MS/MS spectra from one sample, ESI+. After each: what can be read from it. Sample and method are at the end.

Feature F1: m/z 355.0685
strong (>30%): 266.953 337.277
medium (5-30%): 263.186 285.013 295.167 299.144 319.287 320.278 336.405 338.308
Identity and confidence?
Reads as siloxane background ion. This scan alone may not settle the call. Observed at 8.9 min.

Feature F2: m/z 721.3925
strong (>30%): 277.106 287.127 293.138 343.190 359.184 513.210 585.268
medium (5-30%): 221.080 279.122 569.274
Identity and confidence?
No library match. Candidate ion formulas, none certain: C42H57O10+ 0.82. The first would be C42H56O10 as [M+H]+. Assuming C42H57O10+: peaks explained: 585.268 C32H41O10+, 569.274 C32H41O9+, 513.210 C28H33O9+, 359.184 C21H27O5+, 343.190 C21H27O4+, 293.138 C16H21O5+, 287.127 C17H19O4+, 279.122 C15H19O5+, 277.106 C15H17O5+, 221.080 C12H13O4+. Observed at 9.0 min.

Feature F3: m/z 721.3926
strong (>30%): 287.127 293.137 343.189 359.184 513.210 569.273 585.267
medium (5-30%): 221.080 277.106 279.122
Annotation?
Tentative composition C43H53N4O6+. This scan alone may not settle the call. Observed at 8.8 min.
Peaks: 585.267 C33H37N4O6+ loss of C10H16 | 569.273 C33H37N4O5+ loss of C10H16O | 513.210 C29H29N4O5+ | 279.122 C15H19O5+ | 221.080 C12H13O4+

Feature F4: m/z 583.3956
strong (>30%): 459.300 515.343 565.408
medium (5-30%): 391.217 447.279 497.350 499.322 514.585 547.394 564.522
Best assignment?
The ion is C36H55O6+. This scan alone may not settle the call. Some main peaks are unassigned, so the spectrum may be mixed. Observed at 8.8 min.

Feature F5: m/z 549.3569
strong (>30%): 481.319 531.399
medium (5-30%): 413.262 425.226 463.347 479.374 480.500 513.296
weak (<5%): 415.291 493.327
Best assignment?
Tentative composition C36H45N4O+. This scan alone may not settle the call. Observed at 9.0 min.
Peaks: 481.319 C33H41N2O+ loss of C3H4N2

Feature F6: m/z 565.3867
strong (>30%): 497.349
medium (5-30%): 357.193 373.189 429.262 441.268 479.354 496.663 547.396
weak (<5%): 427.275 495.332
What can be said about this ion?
Tentative composition C36H53O5+. This scan alone may not settle the call. Some main peaks are unassigned, so the spectrum may be mixed. Observed at 9.0 min.

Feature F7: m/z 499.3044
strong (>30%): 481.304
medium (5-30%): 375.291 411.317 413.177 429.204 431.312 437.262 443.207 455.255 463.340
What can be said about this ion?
The ion is C30H43O6+. This scan alone may not settle the call. Some main peaks are unassigned, so the spectrum may be mixed. Observed at 9.0 min.

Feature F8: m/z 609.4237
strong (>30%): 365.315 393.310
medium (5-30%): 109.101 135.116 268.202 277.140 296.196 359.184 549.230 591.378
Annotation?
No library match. Formula: undetermined. Low-mass fragments fit 135.116 C10H15+, 109.101 C8H13+. Observed at 9.0 min.

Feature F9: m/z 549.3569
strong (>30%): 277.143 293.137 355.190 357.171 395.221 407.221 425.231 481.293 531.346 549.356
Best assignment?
Tentative composition C36H45N4O+. This scan alone may not settle the call. Observed at 9.0 min.
Peaks: 549.356 C36H45N4O+ precursor | 531.346 C36H43N4+ loss of H2O | 481.293 C31H37N4O+ loss of C5H8 | 425.231 C27H29N4O+ loss of C9H16 | 407.221 C27H27N4+ loss of C9H18O | 395.221 C26H27N4+ loss of C10H18O | 357.171 C22H21N4O+ loss of C14H24 | 355.190 C23H23N4+ loss of C13H22O | 293.137 C17H17N4O+ | 277.143 C17H17N4+

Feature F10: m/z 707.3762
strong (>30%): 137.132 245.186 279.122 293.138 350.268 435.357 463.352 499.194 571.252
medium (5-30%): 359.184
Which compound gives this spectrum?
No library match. Formula: undetermined. Low-mass fragments fit 137.132 C10H17+. Observed at 8.8 min.

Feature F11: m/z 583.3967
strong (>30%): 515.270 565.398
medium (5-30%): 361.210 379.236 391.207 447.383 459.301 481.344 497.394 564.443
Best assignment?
The ion is C36H55O6+. This scan alone may not settle the call. Some main peaks are unassigned, so the spectrum may be mixed. Observed at 9.1 min.

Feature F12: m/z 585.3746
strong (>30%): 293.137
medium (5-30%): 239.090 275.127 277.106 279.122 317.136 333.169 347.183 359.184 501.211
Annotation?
Tentative composition C35H53O7+. Observed at 8.8 min.
Peaks: 359.184 C21H27O5+ | 347.183 C20H27O5+ | 333.169 C19H25O5+ | 317.136 C18H21O5+ | 293.137 C16H21O5+ | 279.122 C15H19O5+ | 277.106 C15H17O5+ | 275.127 C16H19O4+ | 239.090 C12H15O5+

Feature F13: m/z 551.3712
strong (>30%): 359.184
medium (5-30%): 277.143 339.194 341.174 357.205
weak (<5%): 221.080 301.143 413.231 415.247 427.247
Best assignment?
Likely formula C35H50O5 ([M+H]+, ion C35H51O5+). Likely class: Prenol lipids. Observed at 9.0 min.
Peaks: 427.247 C26H35O5+ loss of C9H16 | 415.247 C25H35O5+ loss of C10H16 | 413.231 C25H33O5+ loss of C10H18 | 359.184 C21H27O5+ loss of C14H24 | 357.205 C22H29O4+ loss of C13H22O | 341.174 C21H25O4+ | 339.194 C22H27O3+ | 301.143 C18H21O4+ | 277.143 C16H21O4+ | 221.080 C12H13O4+

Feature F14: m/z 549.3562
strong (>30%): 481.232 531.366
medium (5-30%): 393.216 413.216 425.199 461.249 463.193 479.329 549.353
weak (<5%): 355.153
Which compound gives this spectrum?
Tentative composition C36H45N4O+. This scan alone may not settle the call. Some main peaks are unassigned, so the spectrum may be mixed. Observed at 8.9 min.

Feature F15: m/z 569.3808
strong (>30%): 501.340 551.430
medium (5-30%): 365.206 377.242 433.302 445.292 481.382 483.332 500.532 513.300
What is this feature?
The ion is C35H53O6+. This scan alone may not settle the call. Some main peaks are unassigned, so the spectrum may be mixed. Observed at 8.9 min.

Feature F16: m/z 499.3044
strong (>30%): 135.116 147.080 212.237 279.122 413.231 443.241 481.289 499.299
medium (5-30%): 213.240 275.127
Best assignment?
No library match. Formula: undetermined. Mass differences fit C4H8 to 443.241. Low-mass fragments fit 135.116 C10H15+. Observed at 8.9 min.

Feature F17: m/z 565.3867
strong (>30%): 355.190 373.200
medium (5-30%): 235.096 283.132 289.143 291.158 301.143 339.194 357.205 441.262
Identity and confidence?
Tentative composition C36H53O5+. Observed at 9.0 min.
Peaks: 441.262 C27H37O5+ loss of C9H16 | 373.200 C22H29O5+ loss of C14H24 | 357.205 C22H29O4+ | 355.190 C22H27O4+ | 339.194 C22H27O3+ | 301.143 C18H21O4+ | 291.158 C17H23O4+ | 289.143 C17H21O4+ | 283.132 C18H19O3+ | 235.096 C13H15O4+

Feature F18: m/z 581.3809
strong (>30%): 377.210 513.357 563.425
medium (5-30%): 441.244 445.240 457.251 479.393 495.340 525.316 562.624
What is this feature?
Tentative composition C36H53O6+. This scan alone may not settle the call. Observed at 9.1 min.

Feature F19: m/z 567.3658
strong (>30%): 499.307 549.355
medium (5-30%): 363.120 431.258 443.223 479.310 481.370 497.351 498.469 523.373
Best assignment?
Tentative composition C35H51O6+. This scan alone may not settle the call. Observed at 8.8 min.

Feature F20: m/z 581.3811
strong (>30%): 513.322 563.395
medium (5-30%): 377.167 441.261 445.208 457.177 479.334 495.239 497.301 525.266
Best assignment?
Tentative composition C36H53O6+. This scan alone may not settle the call. Observed at 8.9 min.

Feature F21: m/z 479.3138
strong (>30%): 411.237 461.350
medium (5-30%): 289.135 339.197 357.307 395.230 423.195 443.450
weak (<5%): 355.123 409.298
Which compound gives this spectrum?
Tentative composition C31H43O4+. This scan alone may not settle the call. Some main peaks are unassigned, so the spectrum may be mixed. Observed at 8.8 min.

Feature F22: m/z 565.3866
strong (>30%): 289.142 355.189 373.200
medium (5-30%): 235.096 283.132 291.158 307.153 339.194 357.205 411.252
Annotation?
Tentative composition C36H53O5+. Observed at 8.8 min.
Peaks: 411.252 C26H35O4+ loss of C10H18O | 373.200 C22H29O5+ loss of C14H24 | 357.205 C22H29O4+ | 355.189 C22H27O4+ | 339.194 C22H27O3+ | 307.153 C17H23O5+ | 291.158 C17H23O4+ | 289.142 C17H21O4+ | 283.132 C18H19O3+ | 235.096 C13H15O4+

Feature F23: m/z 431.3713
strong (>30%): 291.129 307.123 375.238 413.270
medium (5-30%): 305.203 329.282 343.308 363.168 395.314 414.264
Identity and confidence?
Tentative composition C25H51O5+. Another ion of the same compound would help confirm this. Some main peaks are unassigned, so the spectrum may be mixed. Observed at 9.0 min.

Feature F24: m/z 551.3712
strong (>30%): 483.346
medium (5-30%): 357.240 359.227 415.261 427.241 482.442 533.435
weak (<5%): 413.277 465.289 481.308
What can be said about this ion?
Tentative composition C35H51O5+. This scan alone may not settle the call. Observed at 9.0 min.
Peaks: 483.346 C31H47O4+ loss of C4H4O | 357.240 C23H33O3+ loss of C12H18O2

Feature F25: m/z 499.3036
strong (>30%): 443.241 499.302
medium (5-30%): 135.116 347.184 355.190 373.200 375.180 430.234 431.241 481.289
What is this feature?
Likely formula C30H42O6 ([M+H]+, ion C30H43O6+). Observed at 8.8 min.
Peaks: 499.302 C30H43O6+ precursor | 443.241 C26H35O6+ loss of C4H8 | 431.241 C25H35O6+ loss of C5H8 | 430.234 C25H34O6+• | 375.180 C21H27O6+ loss of C9H16 | 373.200 C22H29O5+ loss of C8H14O | 355.190 C22H27O4+ loss of C8H16O2 | 347.184 C20H27O5+ loss of C10H16O | 135.116 C10H15+

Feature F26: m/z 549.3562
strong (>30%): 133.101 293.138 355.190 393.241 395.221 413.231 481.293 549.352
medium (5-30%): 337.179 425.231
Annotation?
Tentative composition C36H45N4O+. This scan alone may not settle the call. Observed at 8.9 min.
Peaks: 549.352 C36H45N4O+ precursor | 481.293 C31H37N4O+ loss of C5H8 | 425.231 C27H29N4O+ loss of C9H16 | 413.231 C26H29N4O+ loss of C10H16 | 395.221 C26H27N4+ loss of C10H18O | 355.190 C23H23N4+ loss of C13H22O | 293.138 C17H17N4O+ | 133.101 C10H13+

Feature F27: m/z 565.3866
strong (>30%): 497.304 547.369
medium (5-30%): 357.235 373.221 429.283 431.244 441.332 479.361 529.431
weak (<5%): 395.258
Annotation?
Tentative composition C36H53O5+. This scan alone may not settle the call. Some main peaks are unassigned, so the spectrum may be mixed. Observed at 8.8 min.

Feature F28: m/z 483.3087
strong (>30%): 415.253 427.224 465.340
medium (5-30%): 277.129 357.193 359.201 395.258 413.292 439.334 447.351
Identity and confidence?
The ion is C30H43O5+. This scan alone may not settle the call. Some main peaks are unassigned, so the spectrum may be mixed. Observed at 8.8 min.

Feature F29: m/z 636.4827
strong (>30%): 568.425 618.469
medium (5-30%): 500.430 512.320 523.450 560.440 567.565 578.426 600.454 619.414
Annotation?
Tentative composition C37H66NO7+. Observed at 9.1 min.
Candidates for C37H65NO7 [M+H]+, with the chance of each: CCCCCCCCCCC(O)C1CCC(C2CCC(C(O)CCCCC(CCCCCCCC3=CC(C)OC3=O)=NO)O2)O1, p=14% | CCCCCCC(CCCC(O)C1CCC(C2CCC(C(O)CCCCCCCCCCCCC3=CC(C)OC3=O)O2)O1)=NO, p=8% | CCCCCCCCCCC(O)C1CCC(C2CCC(C(O)CCCCCCCCCCC(CC3=CC(C)OC3=O)=NO)O2)O1, p=5% | none of these, p=73%
Peaks: 618.469 C37H64NO6+ loss of H2O | 523.450 C36H59O2+ loss of CH7NO5 | 500.430 C29H58NO5+ loss of C8H8O2

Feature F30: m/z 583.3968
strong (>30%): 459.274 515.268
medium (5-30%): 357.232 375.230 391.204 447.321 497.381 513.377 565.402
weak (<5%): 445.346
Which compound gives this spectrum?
The ion is C36H55O6+. This scan alone may not settle the call. Some main peaks are unassigned, so the spectrum may be mixed. Observed at 8.9 min.

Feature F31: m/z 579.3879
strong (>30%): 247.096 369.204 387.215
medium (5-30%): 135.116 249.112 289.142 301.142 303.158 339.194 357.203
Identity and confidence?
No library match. Formula: undetermined. Low-mass fragments fit 135.116 C10H15+. Observed at 9.0 min.

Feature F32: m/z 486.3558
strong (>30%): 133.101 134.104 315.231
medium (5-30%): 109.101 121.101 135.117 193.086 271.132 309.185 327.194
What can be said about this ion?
Likely formula C30H44O4 ([M+NH4]+, ion C30H48NO4+). Observed at 8.9 min.
Peaks: 327.194 C21H27O3+ loss of C9H21NO | 315.231 C21H31O2+ loss of C9H17NO2 | 271.132 C17H19O3+ | 193.086 C11H13O3+ | 135.117 C10H15+ | 133.101 C10H13+ | 121.101 C9H13+ | 109.101 C8H13+

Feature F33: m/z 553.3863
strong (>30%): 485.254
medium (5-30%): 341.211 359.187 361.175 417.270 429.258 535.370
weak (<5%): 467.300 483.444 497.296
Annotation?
The ion is C35H53O5+. This scan alone may not settle the call. Some main peaks are unassigned, so the spectrum may be mixed. Observed at 8.9 min.

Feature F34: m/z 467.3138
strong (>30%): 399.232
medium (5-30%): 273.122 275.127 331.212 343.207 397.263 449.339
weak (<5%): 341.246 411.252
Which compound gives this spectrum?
The ion is C30H43O4+. This scan alone may not settle the call. Some main peaks are unassigned, so the spectrum may be mixed. Observed at 8.8 min.

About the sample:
Source given for the study: soil microbial community
Instrument: LTQ Orbitrap Velos Pro
Preparation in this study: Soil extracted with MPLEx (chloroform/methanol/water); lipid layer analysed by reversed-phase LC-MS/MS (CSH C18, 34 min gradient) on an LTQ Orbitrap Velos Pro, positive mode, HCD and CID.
Sample: time: 30 min after wet-up; method: LC-MS/MS positive mode, reversed-phase lipidomics; material: arid grassland soil; treatment: rewetting with water to 19% gravimetric water
Project: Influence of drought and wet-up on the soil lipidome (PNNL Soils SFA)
